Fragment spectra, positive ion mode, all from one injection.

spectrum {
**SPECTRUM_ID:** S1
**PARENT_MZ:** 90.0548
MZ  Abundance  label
44.0494  10000  C2H6N+ (loss of CH2O2)
90.0555  436  C3H8NO2+ (precursor)
}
C3H8NO2+; most likely C3H7NO2 as [M+H]+. No structure assigned. A better scan would help confirm this. Confidence 0.78. Retention time: 49 s. Collision energy 50.
Candidates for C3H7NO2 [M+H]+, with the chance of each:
  Sarcosine, CNCC(=O)O (0.33)
  something else (0.67)

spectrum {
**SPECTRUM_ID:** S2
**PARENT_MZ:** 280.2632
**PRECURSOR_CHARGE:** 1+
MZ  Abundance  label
55.0541  10000  C4H7+
57.0698  4282  C4H9+
67.0541  7769  C5H7+
69.0698  6802  C5H9+
81.0698  9614  C6H9+ (loss of C12H25NO)
83.0855  4104  C6H11+ (loss of C12H23NO)
93.0698  2478  C7H9+ (loss of C11H25NO)
95.0854  9790  C7H11+ (loss of C11H23NO)
107.0855  2491  C8H11+ (loss of C10H23NO)
109.1013  3203  C8H13+ (loss of C10H21NO)
}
A weak lead: FA 18:2 amide, C18H33NO, [M+H]+. Confidence 0.64. Retention time: 46 s. Collision energy 50.

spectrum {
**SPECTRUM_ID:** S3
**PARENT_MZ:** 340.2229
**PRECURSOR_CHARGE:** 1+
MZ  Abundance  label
82.0650  3796  C5H8N+
124.1119  754  C8H14N+
139.0862  665  C7H11N2O+
153.1385  2335  C9H17N2+ (loss of C8H13NO4)
163.1228  782  C10H15N2+ (loss of C7H15NO4)
181.1335  10000  C10H17N2O+ (loss of C7H13NO3)
209.1281  521  C11H17N2O2+ (loss of C6H13NO2)
}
Best ion formula, uncertain: C17H30N3O4+. Confidence 0.73. Retention time: 49 s. Collision energy 50.

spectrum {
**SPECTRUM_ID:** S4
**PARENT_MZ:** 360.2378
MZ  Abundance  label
56.0494  739
70.0650  10000
72.0807  928
86.0963  3630
91.0540  715  C7H7+
130.0645  781
153.1023  878
158.0599  2020  C10H8NO+
201.1031  1716
201.1241  847
}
Best ion formula, uncertain: C18H34NO6+. The call may need more than this one scan. Confidence 0.84. Retention time: 50 s. Collision energy 50.

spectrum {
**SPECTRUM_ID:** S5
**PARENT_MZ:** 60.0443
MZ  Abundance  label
42.0338  376  C2H4N+ (loss of H2O)
43.0178  4614  C2H3O+ (loss of NH3)
60.0443  10000  C2H6NO+ (precursor)
}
Ion formula C2H6NO+; adduct and structure open. Confidence 1.00. Retention time: 46 s. Collision energy 50.

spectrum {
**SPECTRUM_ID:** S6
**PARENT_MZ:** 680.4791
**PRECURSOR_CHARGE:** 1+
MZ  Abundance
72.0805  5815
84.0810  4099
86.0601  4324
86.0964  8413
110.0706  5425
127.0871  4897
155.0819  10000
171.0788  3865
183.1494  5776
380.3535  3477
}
Best ion formula, uncertain: C42H67NO4P+. A better scan would help confirm this. Retention time: 51 s. Collision energy 50.

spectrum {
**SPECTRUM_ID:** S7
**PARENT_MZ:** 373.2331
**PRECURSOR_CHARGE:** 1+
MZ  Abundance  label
69.0695  1067  C5H9+
70.0652  2030  C4H8N+
72.0805  1322  C4H10N+
84.0449  783  C4H6NO+
86.0600  2010  C4H8NO+
86.0964  10000  C5H12N+
95.0607  793  C5H7N2+
168.0286  726  C7H6NO4+
171.0752  1545
214.1059  948
}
C18H33N2O6+; most likely C18H32N2O6 as [M+H]+. No structure assigned. A better scan would help confirm this. Confidence 0.78. The spectrum may be mixed. Retention time: 50 s. Collision energy 50.

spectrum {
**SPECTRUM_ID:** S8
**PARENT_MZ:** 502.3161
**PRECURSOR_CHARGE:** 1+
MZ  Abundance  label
59.0492  4067  C3H7O+
70.0652  10000  C4H8N+
116.0707  5898  C5H10NO2+
339.3061  4270
}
C29H44NO6+; most likely C29H43NO6 as [M+H]+. No structure assigned. Confidence 0.71. Retention time: 48 s. Collision energy 50.

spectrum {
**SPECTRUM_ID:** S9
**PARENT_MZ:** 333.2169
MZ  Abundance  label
58.0650  4963  C3H8N+
91.0541  10000  C7H7+
92.0575  3599
105.0699  1443  C8H9+
140.1432  2061  C9H18N+ (loss of C10H11NO3)
174.1278  2155  C12H16N+ (loss of C7H13NO3)
188.1426  1317  C13H18N+ (loss of C6H11NO3)
234.1489  1595  C14H20NO2+ (loss of C5H9NO)
240.2689  1160
241.2715  2302
}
Best ion formula, uncertain: C19H29N2O3+. Confidence 0.76. The spectrum may be mixed. Retention time: 48 s. Collision energy 50.

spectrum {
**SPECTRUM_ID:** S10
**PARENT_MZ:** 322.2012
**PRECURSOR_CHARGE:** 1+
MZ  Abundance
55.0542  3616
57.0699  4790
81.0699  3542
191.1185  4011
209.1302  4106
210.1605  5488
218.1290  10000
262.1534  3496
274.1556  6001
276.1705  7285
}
Ion formula C18H28NO4+; adduct and structure open. A better scan would help confirm this. The spectrum may be mixed. Retention time: 49 s. Collision energy 50.

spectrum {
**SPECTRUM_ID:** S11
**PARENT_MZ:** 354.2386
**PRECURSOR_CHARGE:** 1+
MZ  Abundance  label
55.0543  582  C4H7+
69.0701  866  C5H9+
72.0807  582  C4H10N+
82.0650  4587  C5H8N+
86.0964  1166  C5H12N+
127.0866  1237  C6H11N2O+
139.0863  1830  C7H11N2O+
167.1543  867  C10H19N2+ (loss of C8H13NO4)
177.1386  618  C11H17N2+ (loss of C7H15NO4)
195.1491  10000  C11H19N2O+ (loss of C7H13NO3)
}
C18H32N3O4+; most likely C18H31N3O4 as [M+H]+. No structure assigned. Confidence 0.85. Retention time: 49 s. Collision energy 50.

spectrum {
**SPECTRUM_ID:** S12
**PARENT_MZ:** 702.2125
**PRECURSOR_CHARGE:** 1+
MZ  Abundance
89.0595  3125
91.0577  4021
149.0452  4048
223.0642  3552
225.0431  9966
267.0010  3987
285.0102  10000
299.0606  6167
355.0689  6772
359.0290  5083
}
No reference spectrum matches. Formula: undetermined. Low-mass fragments fit 149.0452 C6H5N4O+, 89.0595 C4H9O2+. Often a marker: 89.0595 (polyethylene glycol unit); isomers are possible. Retention time: 46 s. Collision energy 50.

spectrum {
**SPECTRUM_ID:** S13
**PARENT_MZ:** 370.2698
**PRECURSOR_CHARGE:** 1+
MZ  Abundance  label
56.0493  566  C3H6N+
69.0698  1974  C5H9+
70.0651  409  C4H8N+
86.0962  630  C5H12N+
98.0964  3538  C6H12N+
112.1120  10000  C7H14N+
211.1801  698  C12H23N2O+ (loss of C7H13NO3)
225.1959  1454  C13H25N2O+ (loss of C6H11NO3)
}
C19H36N3O4+; most likely C19H35N3O4 as [M+H]+. No structure assigned. Confidence 0.89. Retention time: 48 s. Collision energy 50.

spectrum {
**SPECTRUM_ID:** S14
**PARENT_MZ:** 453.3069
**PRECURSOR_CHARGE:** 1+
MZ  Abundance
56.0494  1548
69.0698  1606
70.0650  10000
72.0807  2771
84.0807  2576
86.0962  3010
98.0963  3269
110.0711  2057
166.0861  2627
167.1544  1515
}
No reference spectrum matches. Tentative formulas, best first: C23H41N4O5+ 0.77. Top candidate: [M+H]+ of C23H40N4O5. Under C23H41N4O5+: peaks explained: 167.1544 C10H19N2+, 166.0861 C9H12NO2+, 110.0711 C5H8N3+, 98.0963 C6H12N+, 86.0962 C5H12N+, 84.0807 C5H10N+, 72.0807 C4H10N+, 70.0650 C4H8N+, 69.0698 C5H9+, 56.0494 C3H6N+. The spectrum may be mixed. Retention time: 51 s. Collision energy 50.

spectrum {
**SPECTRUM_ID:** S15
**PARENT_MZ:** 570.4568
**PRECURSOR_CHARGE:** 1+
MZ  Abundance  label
71.0855  3684  C5H11+
89.0597  10000  C4H9O2+
133.0860  3477  C6H13O3+
246.8582  1449
257.7187  1240
330.0399  1181
}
[M+NH4]+ of C29H60O9; a weak lead is CCCCCCCCCCCCCOCCOCCOCCOCCOCCOCCOCCOCCO or something close to it. Class: Organooxygen compounds. Confidence 0.51. Retention time: 46 s. Collision energy 50.
Candidates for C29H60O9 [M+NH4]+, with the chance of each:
  CCCCCCCCCCCCCOCCOCCOCCOCCOCCOCCOCCOCCO (0.51)
  CC(C)CCCCCCCCCCOCCOCCOCCOCCOCCOCCOCCOCCO (0.05)
  CCCCCCCCCCCC(C)OCCOCCOCCOCCOCCOCCOCCOCCO (0.04)
  something else (0.40)

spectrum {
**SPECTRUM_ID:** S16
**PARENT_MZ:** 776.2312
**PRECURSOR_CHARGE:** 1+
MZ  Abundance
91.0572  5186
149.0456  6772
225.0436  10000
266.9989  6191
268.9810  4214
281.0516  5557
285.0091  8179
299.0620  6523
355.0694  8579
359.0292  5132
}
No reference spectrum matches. Formula: undetermined. Low-mass fragments fit 149.0456 C6H5N4O+. Retention time: 48 s. Collision energy 50.

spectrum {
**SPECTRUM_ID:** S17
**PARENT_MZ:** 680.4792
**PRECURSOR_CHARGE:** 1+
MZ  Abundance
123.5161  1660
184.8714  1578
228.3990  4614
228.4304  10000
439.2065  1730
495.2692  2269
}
Ion formula C42H67NO4P+; adduct and structure open. Another ion of the same compound would help confirm this. Much of the strong signal is not assigned to this ion. Retention time: 46 s. Collision energy 50.

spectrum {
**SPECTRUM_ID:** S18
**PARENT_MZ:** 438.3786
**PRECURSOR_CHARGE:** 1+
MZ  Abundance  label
57.0699  7432  C4H9+
67.0539  2084  C5H7+
71.0852  3164  C5H11+
89.0596  10000
91.9993  1854
}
C23H52NO6+; most likely C23H48O6 as [M+NH4]+. No structure assigned. A better scan would help confirm this. Confidence 0.79. Retention time: 46 s. Collision energy 50.
Candidates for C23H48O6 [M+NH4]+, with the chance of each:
  2-[2-[2-[2-(2-tridecoxyethoxy)ethoxy]ethoxy]ethoxy]ethanol, CCCCCCCCCCCCCOCCOCCOCCOCCOCCO (0.21)
  something else (0.79)

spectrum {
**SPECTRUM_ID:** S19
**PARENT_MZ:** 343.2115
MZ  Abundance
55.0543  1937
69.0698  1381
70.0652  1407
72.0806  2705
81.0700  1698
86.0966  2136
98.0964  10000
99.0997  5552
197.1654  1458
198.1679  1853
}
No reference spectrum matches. Formula: undetermined. Low-mass fragments fit 98.0964 C6H12N+, 86.0966 C5H12N+, 81.0700 C6H9+, 72.0806 C4H10N+, 70.0652 C4H8N+, 69.0698 C5H9+, 55.0543 C4H7+. Often a marker: 86.0966 (leucine or isoleucine immonium); isomers are possible. The spectrum may be mixed. Retention time: 49 s. Collision energy 50.

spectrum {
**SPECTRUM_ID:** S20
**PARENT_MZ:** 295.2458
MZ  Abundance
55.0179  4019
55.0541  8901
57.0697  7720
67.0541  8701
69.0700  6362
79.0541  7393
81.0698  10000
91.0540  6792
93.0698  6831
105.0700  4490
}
Ion formula C18H32NO2+; adduct and structure open. The selected precursor is its M+1 isotope peak. Confidence 0.93. Retention time: 48 s. Collision energy 50.

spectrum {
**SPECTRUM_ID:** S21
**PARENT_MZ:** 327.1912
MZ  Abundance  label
55.0542  3747  C4H7+
57.0698  4571  C4H9+
58.0650  3420  C3H8N+
69.0699  3180  C5H9+
70.0651  3876  C4H8N+
72.0807  4633  C4H10N+
114.0549  10000  C5H8NO2+
168.1017  8857  C9H14NO2+ (loss of C7H13NO3)
182.1178  6159  C10H16NO2+ (loss of C6H11NO3)
186.2218  3204
}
C16H27N2O5+; most likely C16H26N2O5 as [M+H]+. No structure assigned. A better scan would help confirm this. Confidence 0.88. The spectrum may be mixed. Retention time: 49 s. Collision energy 50.

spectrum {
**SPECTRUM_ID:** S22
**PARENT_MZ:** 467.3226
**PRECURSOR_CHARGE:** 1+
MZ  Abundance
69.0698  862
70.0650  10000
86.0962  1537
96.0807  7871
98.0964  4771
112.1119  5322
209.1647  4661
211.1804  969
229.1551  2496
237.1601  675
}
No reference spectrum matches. Tentative formulas, best first: C24H43N4O5+ 0.80. Top candidate: [M+H]+ of C24H42N4O5. Under C24H43N4O5+: peaks explained: 237.1601 C13H21N2O2+, 229.1551 C11H21N2O3+, 211.1804 C12H23N2O+, 209.1647 C12H21N2O+, 112.1119 C7H14N+, 98.0964 C6H12N+, 96.0807 C6H10N+, 86.0962 C5H12N+, 70.0650 C4H8N+, 69.0698 C5H9+. Retention time: 50 s. Collision energy 50.

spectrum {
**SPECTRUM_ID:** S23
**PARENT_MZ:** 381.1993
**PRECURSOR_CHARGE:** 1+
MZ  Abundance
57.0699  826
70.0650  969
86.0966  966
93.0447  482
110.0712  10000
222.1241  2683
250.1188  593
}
Best ion formula, uncertain: C17H30N2NaO6+. Another ion of the same compound would help confirm this. The spectrum may be mixed. Retention time: 50 s. Collision energy 50.

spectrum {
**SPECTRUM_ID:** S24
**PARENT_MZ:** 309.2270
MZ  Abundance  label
55.0543  2342  C4H7+
57.0699  1861  C4H9+
59.0491  10000  C3H7O+
67.0542  1992  C5H7+
69.0699  2069  C5H9+
84.0686  2426
93.0696  2249  C7H9+
95.0852  1711  C7H11+
97.0760  5245
114.0554  2308
}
Best ion formula, uncertain: C15H33O6+. A better scan would help confirm this. Confidence 0.79. Retention time: 49 s. Collision energy 50.
Candidates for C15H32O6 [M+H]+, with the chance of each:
  PPG (5), CC(O)COC(C)COC(C)COC(C)COC(C)CO (0.04)
  7-(hydroxymethoxy)-5-(2-hydroxypropoxy)undecane-1,7-diol, CCCCC(O)(CC(CCCCO)OCC(C)O)OCO (0.04)
  2-[2-(2-hydroxypropoxy)propoxy]-7-methyloctane-1,5,7-triol, CC(O)COC(C)COC(CO)CCC(O)CC(C)(C)O (0.03)
  something else (0.89)

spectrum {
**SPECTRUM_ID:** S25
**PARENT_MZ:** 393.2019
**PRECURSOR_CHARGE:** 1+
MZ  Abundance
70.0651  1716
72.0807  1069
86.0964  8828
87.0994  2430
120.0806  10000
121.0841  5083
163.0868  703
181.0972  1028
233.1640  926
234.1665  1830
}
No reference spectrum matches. Formula: undetermined. Low-mass fragments fit 120.0806 C8H10N+, 86.0964 C5H12N+, 72.0807 C4H10N+, 70.0651 C4H8N+. Often a marker: 120.0806 (phenylalanine immonium), 86.0964 (leucine or isoleucine immonium), 70.0651 (proline immonium); isomers are possible. Retention time: 50 s. Collision energy 50.

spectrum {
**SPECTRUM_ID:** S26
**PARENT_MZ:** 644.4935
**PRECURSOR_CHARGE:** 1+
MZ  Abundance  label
85.1013  1410  C6H13+
89.0594  10000  C4H9O2+
133.0858  1869  C6H13O3+
306.3728  1318
553.4418  1438
}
[M+NH4]+ of C32H66O11; probably CCCCCCCCCCCCOCCOCCOCCOCCOCCOCCOCCOCCOCCOCCO or a near isomer. Confidence 0.71. Retention time: 47 s. Collision energy 50.
Candidates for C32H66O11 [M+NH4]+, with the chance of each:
  CCCCCCCCCCCCOCCOCCOCCOCCOCCOCCOCCOCCOCCOCCO (0.71)
  CCCCCCOCCOCCOCCOCCOCCOCCOCCOCCOCCOCCOCCCCCC (0.05)
  something else (0.24)

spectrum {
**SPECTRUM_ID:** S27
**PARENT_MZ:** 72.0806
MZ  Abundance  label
55.0541  10000  C4H7+ (loss of NH3)
57.0572  1675
72.0807  9736  C4H10N+ (precursor)
}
Ion formula C4H10N+; adduct and structure open. Possibly formed in the source. Confidence 1.00. Retention time: 47 s. Collision energy 50.

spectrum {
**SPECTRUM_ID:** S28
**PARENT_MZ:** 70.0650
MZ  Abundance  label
41.0385  54  C3H5+ (loss of CH3N)
43.0541  131  C3H7+ (loss of HCN)
68.0495  65
70.0650  10000  C4H8N+ (precursor)
}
Ion formula C4H8N+; adduct and structure open. Possibly formed in the source. Confidence 0.99. Retention time: 47 s. Collision energy 50.

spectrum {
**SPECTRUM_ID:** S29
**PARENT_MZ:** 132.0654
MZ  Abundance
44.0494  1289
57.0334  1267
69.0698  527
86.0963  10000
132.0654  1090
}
Ion formula C5H10NO3+; adduct and structure open. Much of the strong signal is not assigned to this ion. The spectrum may be mixed. Retention time: 50 s. Collision energy 50.

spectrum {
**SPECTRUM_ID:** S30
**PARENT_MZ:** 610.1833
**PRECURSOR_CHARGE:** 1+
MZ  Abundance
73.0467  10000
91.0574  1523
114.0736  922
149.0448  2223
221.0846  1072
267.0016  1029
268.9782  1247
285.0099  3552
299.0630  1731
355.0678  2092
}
Likely siloxane background ion. Confidence 0.95. Retention time: 47 s. Collision energy 50.

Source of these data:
Species: Escherichia coli
Instrument: Thermo Orbitrap Exploris 240
Time: 4 h
Material: culture supernatant
Strain: clinical isolate
Dose: 4x MIC
Data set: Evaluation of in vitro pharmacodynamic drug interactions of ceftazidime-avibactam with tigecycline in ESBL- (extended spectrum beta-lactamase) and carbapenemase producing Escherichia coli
